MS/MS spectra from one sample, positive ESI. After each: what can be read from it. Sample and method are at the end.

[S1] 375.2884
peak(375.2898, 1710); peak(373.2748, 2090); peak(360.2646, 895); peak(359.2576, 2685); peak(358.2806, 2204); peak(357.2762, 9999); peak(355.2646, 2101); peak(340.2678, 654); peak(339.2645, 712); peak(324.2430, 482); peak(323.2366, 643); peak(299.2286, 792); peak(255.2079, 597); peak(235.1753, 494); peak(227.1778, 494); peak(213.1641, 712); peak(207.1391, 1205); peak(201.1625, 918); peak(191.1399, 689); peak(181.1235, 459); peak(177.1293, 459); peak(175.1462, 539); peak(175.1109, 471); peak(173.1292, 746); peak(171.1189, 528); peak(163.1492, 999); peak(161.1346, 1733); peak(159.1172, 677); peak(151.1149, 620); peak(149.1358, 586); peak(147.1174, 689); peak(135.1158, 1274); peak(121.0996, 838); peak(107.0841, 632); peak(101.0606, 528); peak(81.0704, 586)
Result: Ion formula C24H39O3+; adduct and structure open. It comes off at 5.7 min.

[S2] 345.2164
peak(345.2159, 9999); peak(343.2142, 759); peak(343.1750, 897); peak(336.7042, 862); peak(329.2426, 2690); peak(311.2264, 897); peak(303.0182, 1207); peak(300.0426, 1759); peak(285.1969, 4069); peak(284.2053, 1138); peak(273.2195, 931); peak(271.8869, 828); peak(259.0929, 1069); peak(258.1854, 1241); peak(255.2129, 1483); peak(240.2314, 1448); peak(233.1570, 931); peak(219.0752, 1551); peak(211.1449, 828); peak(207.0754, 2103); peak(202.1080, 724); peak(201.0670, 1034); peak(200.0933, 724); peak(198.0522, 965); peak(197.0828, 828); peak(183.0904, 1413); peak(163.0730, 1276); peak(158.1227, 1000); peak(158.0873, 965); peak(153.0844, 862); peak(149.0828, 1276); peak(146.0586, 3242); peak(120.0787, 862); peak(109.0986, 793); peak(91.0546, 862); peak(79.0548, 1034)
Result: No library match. Formula: undetermined. Low-mass fragments fit 91.0546 C7H7+. Possible markers: 91.0546 (benzyl or tropylium). It comes off at 5.8 min.

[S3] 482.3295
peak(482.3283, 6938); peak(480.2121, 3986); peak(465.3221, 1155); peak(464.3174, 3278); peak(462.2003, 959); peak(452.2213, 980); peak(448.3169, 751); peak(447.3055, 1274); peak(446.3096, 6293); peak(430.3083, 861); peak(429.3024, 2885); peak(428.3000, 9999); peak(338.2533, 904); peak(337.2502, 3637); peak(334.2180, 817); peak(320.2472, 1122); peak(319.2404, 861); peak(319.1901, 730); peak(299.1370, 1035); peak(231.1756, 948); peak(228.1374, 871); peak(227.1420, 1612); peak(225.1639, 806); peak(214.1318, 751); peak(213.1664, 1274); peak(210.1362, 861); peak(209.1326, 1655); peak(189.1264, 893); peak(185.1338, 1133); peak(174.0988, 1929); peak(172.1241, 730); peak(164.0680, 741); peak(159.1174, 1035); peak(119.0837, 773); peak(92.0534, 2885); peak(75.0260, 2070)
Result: Best ion formula, uncertain: C27H48NO4S+. This spectrum alone may not be enough to confirm it. It comes off at 5.8 min.

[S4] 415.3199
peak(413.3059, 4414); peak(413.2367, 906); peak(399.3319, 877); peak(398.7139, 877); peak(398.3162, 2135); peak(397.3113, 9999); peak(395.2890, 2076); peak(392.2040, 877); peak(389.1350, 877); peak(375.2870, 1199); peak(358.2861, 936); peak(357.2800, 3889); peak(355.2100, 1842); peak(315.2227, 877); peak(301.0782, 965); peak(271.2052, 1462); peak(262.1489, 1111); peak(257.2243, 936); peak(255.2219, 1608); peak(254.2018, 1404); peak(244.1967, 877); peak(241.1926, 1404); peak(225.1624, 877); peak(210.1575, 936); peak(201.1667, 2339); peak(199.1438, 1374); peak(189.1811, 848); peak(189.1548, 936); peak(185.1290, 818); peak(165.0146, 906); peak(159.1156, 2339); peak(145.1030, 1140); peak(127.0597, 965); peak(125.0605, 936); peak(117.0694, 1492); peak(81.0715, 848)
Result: Ion formula C27H43O3+; adduct and structure open. It comes off at 5.8 min.

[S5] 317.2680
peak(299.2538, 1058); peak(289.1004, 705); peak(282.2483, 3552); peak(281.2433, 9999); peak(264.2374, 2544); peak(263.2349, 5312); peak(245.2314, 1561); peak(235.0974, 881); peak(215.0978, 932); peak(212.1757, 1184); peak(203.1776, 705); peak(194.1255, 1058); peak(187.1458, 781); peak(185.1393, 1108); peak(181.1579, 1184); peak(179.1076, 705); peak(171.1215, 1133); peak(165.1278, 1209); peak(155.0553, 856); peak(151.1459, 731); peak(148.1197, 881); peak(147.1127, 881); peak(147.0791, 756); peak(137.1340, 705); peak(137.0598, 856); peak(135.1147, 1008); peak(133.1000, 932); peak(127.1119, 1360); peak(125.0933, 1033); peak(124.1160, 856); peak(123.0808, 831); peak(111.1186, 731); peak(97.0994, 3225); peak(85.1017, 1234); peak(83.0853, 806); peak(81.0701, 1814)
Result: C18H37O4+; most likely C18H36O4 as [M+H]+. No structure assigned. It comes off at 5.9 min.

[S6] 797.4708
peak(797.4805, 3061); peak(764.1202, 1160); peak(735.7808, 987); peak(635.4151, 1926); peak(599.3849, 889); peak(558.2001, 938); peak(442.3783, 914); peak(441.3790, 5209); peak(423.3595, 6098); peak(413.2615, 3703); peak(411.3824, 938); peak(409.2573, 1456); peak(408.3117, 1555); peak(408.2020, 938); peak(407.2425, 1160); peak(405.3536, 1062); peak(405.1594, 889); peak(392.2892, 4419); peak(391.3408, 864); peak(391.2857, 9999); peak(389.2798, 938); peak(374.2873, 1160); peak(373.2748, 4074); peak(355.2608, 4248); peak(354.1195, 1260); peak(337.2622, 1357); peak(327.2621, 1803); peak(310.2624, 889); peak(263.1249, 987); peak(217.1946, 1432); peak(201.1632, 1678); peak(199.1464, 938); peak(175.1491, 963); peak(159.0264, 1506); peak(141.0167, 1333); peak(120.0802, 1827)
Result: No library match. Formula: undetermined. Low-mass fragments fit 120.0802 C8H10N+. Possible markers: 120.0802 (phenylalanine immonium). It comes off at 5.9 min.

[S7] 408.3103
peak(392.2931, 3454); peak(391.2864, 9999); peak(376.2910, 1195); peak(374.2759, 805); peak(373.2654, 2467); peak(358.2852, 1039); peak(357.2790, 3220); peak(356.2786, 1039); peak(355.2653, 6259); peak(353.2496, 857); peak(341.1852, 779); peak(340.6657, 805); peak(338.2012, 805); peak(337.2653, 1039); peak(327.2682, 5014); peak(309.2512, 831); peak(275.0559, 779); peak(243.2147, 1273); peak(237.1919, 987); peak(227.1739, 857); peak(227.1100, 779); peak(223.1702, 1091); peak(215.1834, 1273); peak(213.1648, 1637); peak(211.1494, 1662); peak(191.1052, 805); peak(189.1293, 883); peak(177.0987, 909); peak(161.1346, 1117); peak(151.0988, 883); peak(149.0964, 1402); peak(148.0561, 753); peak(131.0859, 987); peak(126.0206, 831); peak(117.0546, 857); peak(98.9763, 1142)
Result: C24H42NO4+; most likely C24H38O4 as [M+NH4]+. No structure assigned. It comes off at 5.9 min.

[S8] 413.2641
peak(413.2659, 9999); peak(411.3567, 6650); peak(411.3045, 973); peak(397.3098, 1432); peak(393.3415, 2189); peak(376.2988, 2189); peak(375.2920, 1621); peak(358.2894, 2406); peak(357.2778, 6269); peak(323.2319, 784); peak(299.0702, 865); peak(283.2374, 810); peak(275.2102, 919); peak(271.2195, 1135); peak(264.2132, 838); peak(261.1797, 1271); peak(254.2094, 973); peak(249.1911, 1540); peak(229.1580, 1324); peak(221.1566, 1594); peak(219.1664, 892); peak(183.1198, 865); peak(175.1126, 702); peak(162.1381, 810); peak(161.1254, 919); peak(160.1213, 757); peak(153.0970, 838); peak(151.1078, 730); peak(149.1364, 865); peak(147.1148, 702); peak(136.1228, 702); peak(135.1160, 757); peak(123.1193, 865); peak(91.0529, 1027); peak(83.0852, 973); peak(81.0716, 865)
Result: Best ion formula, uncertain: C24H38NaO4+. This ion alone may not settle the call. It comes off at 5.9 min.

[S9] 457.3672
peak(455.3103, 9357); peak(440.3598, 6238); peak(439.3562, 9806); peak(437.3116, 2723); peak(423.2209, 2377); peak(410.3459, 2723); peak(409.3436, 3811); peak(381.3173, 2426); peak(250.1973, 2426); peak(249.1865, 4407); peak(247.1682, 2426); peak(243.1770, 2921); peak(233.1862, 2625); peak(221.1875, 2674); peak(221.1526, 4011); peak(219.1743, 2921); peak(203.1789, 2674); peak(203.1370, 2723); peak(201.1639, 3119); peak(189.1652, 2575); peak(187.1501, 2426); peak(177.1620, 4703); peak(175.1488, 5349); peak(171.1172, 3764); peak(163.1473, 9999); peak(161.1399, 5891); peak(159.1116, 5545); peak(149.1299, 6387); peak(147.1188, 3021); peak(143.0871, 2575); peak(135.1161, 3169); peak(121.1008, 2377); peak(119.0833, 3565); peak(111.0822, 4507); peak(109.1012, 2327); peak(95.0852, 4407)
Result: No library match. Formula: undetermined. Neutral losses: H2O to 439.3562. Low-mass fragments fit 163.1473 C12H19+, 161.1399 C6H17N4O+, 135.1161 C10H15+, 121.1008 C9H13+, 109.1012 C8H13+, 95.0852 C7H11+. It comes off at 6.0 min.

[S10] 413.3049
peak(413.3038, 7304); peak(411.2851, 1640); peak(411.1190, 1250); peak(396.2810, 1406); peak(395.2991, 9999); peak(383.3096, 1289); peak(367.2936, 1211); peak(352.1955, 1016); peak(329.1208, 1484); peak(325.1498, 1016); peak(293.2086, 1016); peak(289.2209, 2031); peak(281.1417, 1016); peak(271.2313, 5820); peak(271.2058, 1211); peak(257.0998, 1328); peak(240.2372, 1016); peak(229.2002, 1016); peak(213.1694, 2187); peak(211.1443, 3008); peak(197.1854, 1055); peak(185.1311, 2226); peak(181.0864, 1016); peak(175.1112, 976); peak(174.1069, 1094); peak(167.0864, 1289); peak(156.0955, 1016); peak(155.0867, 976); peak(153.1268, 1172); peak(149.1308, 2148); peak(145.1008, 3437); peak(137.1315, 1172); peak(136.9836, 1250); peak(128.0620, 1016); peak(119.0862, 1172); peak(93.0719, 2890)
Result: Ion formula C27H41O3+; adduct and structure open. It comes off at 6.0 min.

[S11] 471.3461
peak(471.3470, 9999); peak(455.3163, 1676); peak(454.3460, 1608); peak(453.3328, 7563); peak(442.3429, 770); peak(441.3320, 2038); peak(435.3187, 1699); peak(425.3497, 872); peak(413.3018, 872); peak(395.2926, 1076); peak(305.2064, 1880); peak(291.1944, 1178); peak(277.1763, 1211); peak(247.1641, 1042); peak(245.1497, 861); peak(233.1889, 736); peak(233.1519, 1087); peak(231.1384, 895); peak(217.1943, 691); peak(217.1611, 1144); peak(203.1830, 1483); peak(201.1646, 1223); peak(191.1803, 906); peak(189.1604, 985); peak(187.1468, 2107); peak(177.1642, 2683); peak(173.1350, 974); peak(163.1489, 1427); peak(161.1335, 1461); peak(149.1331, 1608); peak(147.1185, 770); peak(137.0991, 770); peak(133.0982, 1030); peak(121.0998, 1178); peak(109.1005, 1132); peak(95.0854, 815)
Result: Ion formula C30H47O4+; adduct and structure open. This scan alone may not settle the call. It comes off at 6.0 min.

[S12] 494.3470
peak(494.3453, 9999) <C28H48NO6+ (precursor)>; peak(492.3091, 277); peak(477.2995, 200); peak(476.4069, 471); peak(456.3293, 247); peak(435.2720, 748) <C25H39O6+ (loss of C3H9N)>; peak(424.6694, 171); peak(415.4859, 177); peak(334.2449, 424); peak(333.2409, 2405) <C21H33O3+>; peak(323.2470, 147); peak(306.2471, 342); peak(305.2491, 566); peak(284.2300, 147); peak(255.1857, 218); peak(216.1123, 153); peak(209.1492, 141); peak(205.1234, 153); peak(199.0650, 153); peak(187.1313, 141); peak(182.1108, 189); peak(177.1631, 177) <C13H21+>; peak(174.1053, 206); peak(164.0773, 153); peak(163.1434, 177); peak(159.1142, 242); peak(156.0750, 165); peak(149.1314, 165) <C11H17+>; peak(149.0935, 147); peak(145.1000, 200) <C11H13+>; peak(137.0580, 147); peak(123.0444, 465) <C7H7O2+>; peak(120.0897, 153); peak(108.0892, 171); peak(85.0267, 436); peak(75.0101, 189)
Result: Best ion formula, uncertain: C28H48NO6+. It comes off at 6.0 min.

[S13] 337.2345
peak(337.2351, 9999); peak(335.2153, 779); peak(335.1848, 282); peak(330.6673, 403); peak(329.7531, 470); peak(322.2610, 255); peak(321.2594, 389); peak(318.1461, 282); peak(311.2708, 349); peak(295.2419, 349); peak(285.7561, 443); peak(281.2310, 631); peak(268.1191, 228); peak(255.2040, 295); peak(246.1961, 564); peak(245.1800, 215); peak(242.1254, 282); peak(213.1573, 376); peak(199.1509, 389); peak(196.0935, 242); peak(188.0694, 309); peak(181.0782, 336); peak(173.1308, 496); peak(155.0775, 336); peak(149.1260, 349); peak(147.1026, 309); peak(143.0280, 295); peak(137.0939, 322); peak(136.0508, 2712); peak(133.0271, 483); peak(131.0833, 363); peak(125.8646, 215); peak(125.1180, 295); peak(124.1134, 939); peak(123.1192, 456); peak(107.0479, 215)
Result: Ion formula C18H34NaO4+; adduct and structure open. This ion alone may not settle the call. It comes off at 6.1 min.

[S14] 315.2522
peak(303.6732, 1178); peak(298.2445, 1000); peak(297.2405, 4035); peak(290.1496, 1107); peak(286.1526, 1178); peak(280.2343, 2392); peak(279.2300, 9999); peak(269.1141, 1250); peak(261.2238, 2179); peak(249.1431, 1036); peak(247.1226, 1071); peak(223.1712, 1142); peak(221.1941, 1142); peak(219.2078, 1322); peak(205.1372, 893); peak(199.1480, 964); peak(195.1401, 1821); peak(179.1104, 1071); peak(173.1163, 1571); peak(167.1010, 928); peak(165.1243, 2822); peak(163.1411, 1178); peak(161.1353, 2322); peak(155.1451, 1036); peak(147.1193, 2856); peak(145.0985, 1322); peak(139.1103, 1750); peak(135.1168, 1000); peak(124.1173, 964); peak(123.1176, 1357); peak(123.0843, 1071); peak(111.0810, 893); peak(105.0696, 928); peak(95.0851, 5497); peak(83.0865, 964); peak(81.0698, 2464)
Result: C18H35O4+; most likely C18H34O4 as [M+H]+. No structure assigned. It comes off at 6.1 min.

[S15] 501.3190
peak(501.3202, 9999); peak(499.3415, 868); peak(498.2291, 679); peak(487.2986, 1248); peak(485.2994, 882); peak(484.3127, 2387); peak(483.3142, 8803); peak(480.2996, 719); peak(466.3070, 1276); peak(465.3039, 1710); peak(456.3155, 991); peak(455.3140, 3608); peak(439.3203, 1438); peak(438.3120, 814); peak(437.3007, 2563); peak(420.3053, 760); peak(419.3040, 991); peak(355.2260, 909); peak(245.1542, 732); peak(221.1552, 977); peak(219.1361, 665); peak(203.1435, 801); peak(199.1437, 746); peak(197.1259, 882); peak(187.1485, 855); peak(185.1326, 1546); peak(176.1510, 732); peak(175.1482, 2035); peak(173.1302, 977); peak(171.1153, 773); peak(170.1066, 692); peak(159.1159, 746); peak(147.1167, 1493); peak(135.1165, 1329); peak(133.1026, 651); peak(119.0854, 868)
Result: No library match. Formula: undetermined. Neutral losses: CH2O2 to 455.3140. Low-mass fragments fit 147.1167 C11H15+, 135.1165 C10H15+, 119.0854 C9H11+. It comes off at 6.1 min.

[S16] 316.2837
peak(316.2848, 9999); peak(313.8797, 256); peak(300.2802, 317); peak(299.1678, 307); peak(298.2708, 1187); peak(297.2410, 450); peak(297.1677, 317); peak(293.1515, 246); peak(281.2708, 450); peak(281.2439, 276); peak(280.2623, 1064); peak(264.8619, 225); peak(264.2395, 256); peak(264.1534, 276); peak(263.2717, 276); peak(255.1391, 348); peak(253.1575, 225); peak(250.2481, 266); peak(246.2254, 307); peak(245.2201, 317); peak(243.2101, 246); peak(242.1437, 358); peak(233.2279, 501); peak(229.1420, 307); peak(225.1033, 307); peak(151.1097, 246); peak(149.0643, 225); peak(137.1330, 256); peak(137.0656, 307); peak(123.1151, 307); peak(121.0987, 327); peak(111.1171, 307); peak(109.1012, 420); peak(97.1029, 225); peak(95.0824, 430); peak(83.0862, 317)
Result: Ion formula C18H38NO3+; adduct and structure open. This scan alone may not settle the call. It comes off at 6.1 min.

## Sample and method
Organism or sample type: Mus musculus
Acquired on: Bruker impact HD (Q-TOF)
Study design: Untargeted metabolomics of maternal and fetal samples from mice at embryonic day 15.5 in a maternal immune stimulation (MIA) pregnancy model.
Time: embryonic day 15.5
Study: Maternal and fetal metabolites during MIA (mosue) E15.5
